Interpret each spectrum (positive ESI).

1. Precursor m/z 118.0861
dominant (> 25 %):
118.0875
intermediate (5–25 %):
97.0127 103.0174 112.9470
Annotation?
The ion is C5H12NO2+. RT 10.3 min.

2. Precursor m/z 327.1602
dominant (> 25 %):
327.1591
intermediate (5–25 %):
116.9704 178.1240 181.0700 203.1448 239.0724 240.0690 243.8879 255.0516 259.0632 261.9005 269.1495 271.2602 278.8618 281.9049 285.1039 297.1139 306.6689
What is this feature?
Ion formula probably C20H23O4+. This scan alone may not settle the call. RT 10.3 min.

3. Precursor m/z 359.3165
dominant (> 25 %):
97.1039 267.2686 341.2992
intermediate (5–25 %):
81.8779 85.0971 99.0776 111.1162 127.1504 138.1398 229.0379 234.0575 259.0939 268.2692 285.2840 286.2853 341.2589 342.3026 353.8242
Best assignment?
The ion is C21H43O4+. This scan alone may not settle the call. Some main peaks are unassigned, so the spectrum may be mixed. RT 10.4 min.

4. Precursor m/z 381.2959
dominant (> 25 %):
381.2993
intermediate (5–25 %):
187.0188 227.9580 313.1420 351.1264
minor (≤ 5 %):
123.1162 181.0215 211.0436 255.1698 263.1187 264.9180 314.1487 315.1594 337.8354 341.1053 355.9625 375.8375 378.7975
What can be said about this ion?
The ion is C21H42NaO4+. This ion alone may not settle the call. RT 10.4 min.

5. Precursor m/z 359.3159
dominant (> 25 %):
267.2683 [C18H35O+ (C3H8O3 lost)] 341.3064 [C21H41O3+ (H2O lost)]
intermediate (5–25 %):
85.1000 [C6H13+] 95.0823 109.1029 111.1150 137.1284 268.2666 285.2805 [C18H37O2+ (C3H6O2 lost)] 342.3059
minor (≤ 5 %):
97.1024 [C7H13+] 249.2609 267.2366
Which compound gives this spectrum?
Probably MG 18:0, C21H42O4, as [M+H]+. This scan alone may not settle the call. (p = 0.87). RT 10.4 min.

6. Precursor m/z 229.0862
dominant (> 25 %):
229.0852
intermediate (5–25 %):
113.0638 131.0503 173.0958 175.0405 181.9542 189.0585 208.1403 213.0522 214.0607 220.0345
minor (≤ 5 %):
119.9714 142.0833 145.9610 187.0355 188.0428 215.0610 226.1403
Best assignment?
The ion is C14H13O3+. RT 10.4 min.

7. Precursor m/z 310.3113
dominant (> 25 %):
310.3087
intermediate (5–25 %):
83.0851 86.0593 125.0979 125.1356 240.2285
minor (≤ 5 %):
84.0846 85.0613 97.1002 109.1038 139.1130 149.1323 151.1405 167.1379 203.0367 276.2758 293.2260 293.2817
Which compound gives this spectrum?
Tentatively the lipid FA 20:1 amide (C20H39NO, [M+H]+). RT 10.4 min.

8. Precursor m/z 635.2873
dominant (> 25 %):
635.2856 [C37H39N4O6+ precursor]
intermediate (5–25 %):
475.2095 575.2704 576.2643
minor (≤ 5 %):
431.1911 [C21H27N4O6+] 432.1926 446.2166 447.2264 459.1738 473.1977 474.2025 488.2161 [C28H30N3O5+] 491.2132 519.2238 547.2665 603.2530 607.2695 607.2977
What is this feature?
C37H39N4O6+; most likely C37H38N4O6 as [M+H]+. No structure assigned. This scan alone may not settle the call. (p = 0.84). RT 10.4 min.

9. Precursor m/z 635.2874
dominant (> 25 %):
635.2864 [C37H39N4O6+ precursor]
intermediate (5–25 %):
447.2149 475.2160 575.2656 [C35H35N4O4+ (C2H4O2 lost)] 576.2670
minor (≤ 5 %):
432.1906 [C25H26N3O4+] 433.2024 445.2007 446.2181 459.2239 460.2216 [C27H30N3O4+] 473.2034 473.2462 474.2055 519.2283 [C33H31N2O4+] 547.2709 [C34H35N4O3+ (C3H4O3 lost)] 577.2764 [C35H37N4O4+ (C2H2O2 lost)] 607.2929 [C36H39N4O5+ (CO lost)]
What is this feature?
C37H39N4O6+; most likely C37H38N4O6 as [M+H]+. No structure assigned. This scan alone may not settle the call. (p = 0.87). RT 10.4 min.

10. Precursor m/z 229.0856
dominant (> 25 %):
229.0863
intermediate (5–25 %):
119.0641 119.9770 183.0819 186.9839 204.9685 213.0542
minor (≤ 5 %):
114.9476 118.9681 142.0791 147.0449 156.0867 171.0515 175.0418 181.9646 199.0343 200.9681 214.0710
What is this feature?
The ion is C14H13O3+. RT 10.4 min.

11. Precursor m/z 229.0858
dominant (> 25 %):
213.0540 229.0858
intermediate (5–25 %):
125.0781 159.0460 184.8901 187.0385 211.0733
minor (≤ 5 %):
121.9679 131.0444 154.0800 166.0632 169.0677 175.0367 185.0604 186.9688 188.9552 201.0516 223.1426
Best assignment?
C14H13O3+; most likely C14H12O3 as [M+H]+. No structure assigned. RT 10.5 min.

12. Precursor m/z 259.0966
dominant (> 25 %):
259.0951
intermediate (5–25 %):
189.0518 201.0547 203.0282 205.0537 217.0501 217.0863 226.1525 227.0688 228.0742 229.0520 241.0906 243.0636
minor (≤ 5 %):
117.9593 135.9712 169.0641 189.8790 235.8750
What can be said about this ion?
The ion is C15H15O4+. RT 10.5 min.

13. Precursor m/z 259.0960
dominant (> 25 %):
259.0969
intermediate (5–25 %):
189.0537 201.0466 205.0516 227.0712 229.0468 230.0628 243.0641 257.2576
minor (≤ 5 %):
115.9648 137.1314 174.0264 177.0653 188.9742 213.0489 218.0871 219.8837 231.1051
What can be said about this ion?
The ion is C15H15O4+. RT 10.5 min.

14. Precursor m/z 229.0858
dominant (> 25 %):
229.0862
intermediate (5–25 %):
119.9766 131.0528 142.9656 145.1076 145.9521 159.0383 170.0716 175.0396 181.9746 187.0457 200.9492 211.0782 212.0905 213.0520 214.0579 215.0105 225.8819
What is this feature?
C14H13O3+; most likely C14H12O3 as [M+H]+. No structure assigned. RT 10.5 min.

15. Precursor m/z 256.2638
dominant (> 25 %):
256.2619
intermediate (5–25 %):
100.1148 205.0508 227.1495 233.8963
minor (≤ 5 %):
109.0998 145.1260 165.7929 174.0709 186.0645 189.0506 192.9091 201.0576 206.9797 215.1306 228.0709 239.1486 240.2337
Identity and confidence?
Ion formula probably C16H34NO+. RT 10.5 min.

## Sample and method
Sample origin: Citrus sinensis
Instrument: maXis 4G
Preparation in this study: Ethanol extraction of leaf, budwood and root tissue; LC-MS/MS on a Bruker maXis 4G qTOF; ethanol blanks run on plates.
Setting: orchard grove
Material: Budwood
Strain: Hamlin scion
Genotype: rootstock Swingle
Extract: ethanol
Disease rating: 3
Health: Sick
Data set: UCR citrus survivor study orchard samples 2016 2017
